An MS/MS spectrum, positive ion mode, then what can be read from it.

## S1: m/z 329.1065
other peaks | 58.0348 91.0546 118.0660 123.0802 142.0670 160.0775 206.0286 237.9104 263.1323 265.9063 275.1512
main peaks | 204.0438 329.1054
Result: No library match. No confident formula. Observed at 3.7 min.

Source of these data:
Mass spectrometer: Q Exactive
Study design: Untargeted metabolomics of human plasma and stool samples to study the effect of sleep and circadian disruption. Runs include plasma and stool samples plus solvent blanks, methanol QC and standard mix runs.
Method: C18 RP-UHPLC, positive mode, Q Exactive
Run type: blank
Dataset: ONR HumanStudy
